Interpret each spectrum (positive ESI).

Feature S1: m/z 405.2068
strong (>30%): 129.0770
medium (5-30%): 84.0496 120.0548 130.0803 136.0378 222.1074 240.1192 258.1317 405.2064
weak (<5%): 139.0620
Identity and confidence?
Probably not a sample metabolite as such: magnesium adduct ion, MgC14H34N2O8Na+. Retention time: 140 s.

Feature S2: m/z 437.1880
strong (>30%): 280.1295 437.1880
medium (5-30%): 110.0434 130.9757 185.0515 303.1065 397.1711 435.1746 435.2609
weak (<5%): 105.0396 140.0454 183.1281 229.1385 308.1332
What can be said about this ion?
By mass alone: 140.0454 C5H6N3O2+. Formula: undetermined. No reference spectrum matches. Retention time: 287 s.

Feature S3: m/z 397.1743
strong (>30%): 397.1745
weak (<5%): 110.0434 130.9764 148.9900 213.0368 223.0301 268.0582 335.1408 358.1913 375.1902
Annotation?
Best ion formula, uncertain: C20H26N2NaO5+. This scan alone may not settle the call. Retention time: 277 s.

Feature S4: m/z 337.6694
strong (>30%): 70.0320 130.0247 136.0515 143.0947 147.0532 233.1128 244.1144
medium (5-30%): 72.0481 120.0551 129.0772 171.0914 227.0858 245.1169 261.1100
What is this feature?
By mass alone: 120.0551 C6H6N3+. Formula: undetermined. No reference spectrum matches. Retention time: 155 s.

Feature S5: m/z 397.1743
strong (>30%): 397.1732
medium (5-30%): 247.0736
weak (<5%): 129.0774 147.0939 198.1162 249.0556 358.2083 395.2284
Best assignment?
Best ion formula, uncertain: C20H26N2NaO5+. This scan alone may not settle the call. Retention time: 279 s.

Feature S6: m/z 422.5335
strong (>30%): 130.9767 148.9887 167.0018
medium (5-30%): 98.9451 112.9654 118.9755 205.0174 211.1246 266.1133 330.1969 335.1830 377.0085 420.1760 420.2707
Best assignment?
Reads as inorganic or metal-containing ion. Retention time: 294 s.

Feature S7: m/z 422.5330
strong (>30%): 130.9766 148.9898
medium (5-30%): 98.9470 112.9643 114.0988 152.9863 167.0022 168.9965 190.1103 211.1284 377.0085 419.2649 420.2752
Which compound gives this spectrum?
Reads as inorganic or metal-containing ion. Retention time: 289 s.

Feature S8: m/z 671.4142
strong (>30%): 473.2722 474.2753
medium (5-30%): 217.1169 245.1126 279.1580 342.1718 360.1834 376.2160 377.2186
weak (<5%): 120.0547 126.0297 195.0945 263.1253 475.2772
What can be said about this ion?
Best ion formula, uncertain: C35H55N6O7+. This spectrum alone may not be enough to confirm it. Retention time: 207 s.
Peak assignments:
  m/z 473.2722 C20H37N6O7+
  m/z 360.1834 C23H24N2O2+•
  m/z 342.1718 C21H20N5+
  m/z 263.1253 C11H15N6O2+
  m/z 245.1126 C10H17N2O5+
  m/z 126.0297 C4H4N3O2+
  m/z 120.0547 C6H6N3+

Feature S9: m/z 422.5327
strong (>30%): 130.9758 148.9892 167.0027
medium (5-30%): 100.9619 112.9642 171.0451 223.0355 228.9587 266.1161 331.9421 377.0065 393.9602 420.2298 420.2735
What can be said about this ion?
Reads as inorganic or metal-containing ion. Retention time: 288 s.

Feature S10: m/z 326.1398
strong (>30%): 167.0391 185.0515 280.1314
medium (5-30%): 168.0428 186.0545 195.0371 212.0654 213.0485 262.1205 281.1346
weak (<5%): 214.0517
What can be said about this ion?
Best ion formula, uncertain: C19H20NO4+. Some main peaks are unassigned, so the spectrum may be mixed. Retention time: 279 s.

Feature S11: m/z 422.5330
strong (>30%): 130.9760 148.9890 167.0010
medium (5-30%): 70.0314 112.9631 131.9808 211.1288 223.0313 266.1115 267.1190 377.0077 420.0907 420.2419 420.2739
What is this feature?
Reads as inorganic or metal-containing ion. Retention time: 262 s.

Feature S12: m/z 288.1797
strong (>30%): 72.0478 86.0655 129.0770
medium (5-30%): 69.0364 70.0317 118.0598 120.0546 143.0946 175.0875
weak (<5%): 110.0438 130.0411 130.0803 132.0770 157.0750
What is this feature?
Probably not a sample metabolite as such: magnesium adduct ion, MgC13H28O5+. Retention time: 140 s.

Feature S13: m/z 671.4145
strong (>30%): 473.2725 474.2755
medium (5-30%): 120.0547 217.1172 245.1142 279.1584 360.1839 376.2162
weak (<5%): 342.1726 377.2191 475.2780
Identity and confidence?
Best ion formula, uncertain: C35H55N6O7+. This spectrum alone may not be enough to confirm it. Retention time: 204 s.
Peak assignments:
  m/z 473.2725 C20H37N6O7+
  m/z 279.1584 C16H23O4+
  m/z 120.0547 C6H6N3+

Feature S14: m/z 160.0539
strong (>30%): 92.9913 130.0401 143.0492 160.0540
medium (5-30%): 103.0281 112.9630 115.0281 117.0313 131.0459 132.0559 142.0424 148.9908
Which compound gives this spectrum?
Formula: undetermined. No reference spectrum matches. Retention time: 301 s.

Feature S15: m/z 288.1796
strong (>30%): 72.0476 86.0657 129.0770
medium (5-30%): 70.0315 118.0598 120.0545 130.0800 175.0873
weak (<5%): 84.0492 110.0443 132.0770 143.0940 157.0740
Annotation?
Probably not a sample metabolite as such: magnesium adduct ion, MgC13H28O5+. Retention time: 143 s.

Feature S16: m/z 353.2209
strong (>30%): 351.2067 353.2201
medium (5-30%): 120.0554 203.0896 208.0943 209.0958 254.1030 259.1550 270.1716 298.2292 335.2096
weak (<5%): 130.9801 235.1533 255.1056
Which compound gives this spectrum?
Mass differences fit H2O to 335.2096. By mass alone: 120.0554 C6H6N3+. Formula: undetermined. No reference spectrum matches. Retention time: 246 s.

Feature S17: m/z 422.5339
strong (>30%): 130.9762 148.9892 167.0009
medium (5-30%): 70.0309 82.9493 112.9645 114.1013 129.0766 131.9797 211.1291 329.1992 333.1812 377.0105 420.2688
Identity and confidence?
Reads as inorganic or metal-containing ion. Retention time: 292 s.

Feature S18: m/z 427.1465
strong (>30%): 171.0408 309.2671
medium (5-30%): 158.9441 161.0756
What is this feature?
Best ion formula, uncertain: C23H21F2N2O4+. Retention time: 333 s.
Peak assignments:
  m/z 171.0408 C6H7N2O4+
  m/z 161.0756 C11H10F+

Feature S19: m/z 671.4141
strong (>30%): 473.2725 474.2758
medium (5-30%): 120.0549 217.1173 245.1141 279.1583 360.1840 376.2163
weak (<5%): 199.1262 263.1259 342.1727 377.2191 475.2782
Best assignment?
Best ion formula, uncertain: C35H55N6O7+. This spectrum alone may not be enough to confirm it. Retention time: 205 s.
Peak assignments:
  m/z 473.2725 C20H37N6O7+
  m/z 279.1583 C16H23O4+
  m/z 263.1259 C11H15N6O2+
  m/z 120.0549 C6H6N3+

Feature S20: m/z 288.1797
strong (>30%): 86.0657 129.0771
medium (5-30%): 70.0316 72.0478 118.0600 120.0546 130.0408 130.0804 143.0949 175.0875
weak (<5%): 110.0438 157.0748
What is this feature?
Probably not a sample metabolite as such: magnesium adduct ion, MgC13H28O5+. Retention time: 139 s.

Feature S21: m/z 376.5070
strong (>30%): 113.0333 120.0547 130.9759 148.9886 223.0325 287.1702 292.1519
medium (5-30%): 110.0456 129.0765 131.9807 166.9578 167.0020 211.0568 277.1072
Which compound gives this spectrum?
Reads as inorganic or metal-containing ion. This scan alone may not settle the call. Retention time: 260 s.

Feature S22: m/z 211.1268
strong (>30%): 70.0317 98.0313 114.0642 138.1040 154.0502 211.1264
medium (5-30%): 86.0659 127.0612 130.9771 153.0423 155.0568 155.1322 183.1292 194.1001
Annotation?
Mass differences fit NH3 to 194.1001. Formula: undetermined. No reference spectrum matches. Retention time: 273 s.

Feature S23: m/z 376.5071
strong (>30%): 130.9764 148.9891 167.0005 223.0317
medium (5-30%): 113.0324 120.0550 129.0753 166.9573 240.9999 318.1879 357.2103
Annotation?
Reads as inorganic or metal-containing ion. This scan alone may not settle the call. Retention time: 266 s.

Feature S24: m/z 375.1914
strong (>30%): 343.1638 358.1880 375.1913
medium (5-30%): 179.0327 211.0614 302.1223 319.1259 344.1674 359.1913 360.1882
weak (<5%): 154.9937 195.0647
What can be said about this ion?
Best ion formula, uncertain: C20H27N2O5+. This ion alone may not settle the call. Retention time: 277 s.

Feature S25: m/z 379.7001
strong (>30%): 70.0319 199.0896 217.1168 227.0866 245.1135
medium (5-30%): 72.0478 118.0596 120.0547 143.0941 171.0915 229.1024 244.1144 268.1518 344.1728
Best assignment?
By mass alone: 171.0915 C11H11N2+. Formula: undetermined. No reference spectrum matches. Retention time: 190 s.

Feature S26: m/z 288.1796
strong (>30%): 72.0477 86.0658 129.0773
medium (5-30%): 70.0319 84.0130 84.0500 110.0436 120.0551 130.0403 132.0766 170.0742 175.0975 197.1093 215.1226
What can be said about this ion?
Probably not a sample metabolite as such: magnesium adduct ion, MgC13H28O5+. Retention time: 145 s.

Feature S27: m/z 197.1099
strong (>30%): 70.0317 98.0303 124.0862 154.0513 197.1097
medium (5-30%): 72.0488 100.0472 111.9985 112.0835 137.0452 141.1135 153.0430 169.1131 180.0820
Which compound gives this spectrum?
Mass differences fit NH3 to 180.0820. Formula: undetermined. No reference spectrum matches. Retention time: 324 s.

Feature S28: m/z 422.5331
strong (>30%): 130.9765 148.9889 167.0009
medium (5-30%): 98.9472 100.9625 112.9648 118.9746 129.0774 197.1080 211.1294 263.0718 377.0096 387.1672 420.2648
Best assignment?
Reads as inorganic or metal-containing ion. Retention time: 260 s.

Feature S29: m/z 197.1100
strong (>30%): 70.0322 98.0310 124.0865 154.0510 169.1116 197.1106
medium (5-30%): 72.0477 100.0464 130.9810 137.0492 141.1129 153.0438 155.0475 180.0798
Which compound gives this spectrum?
Formula: undetermined. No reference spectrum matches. Retention time: 247 s.

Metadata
Species named by the depositors: Skin microbe isolates
Mass spectrometer: impact HD
Medium: TSB
Material: culture extract of skin isolate
Setting: human skin isolate
Extract: SPE HLB, 100% MeOH elution
Dataset: Human Skin Microbiome Isolates
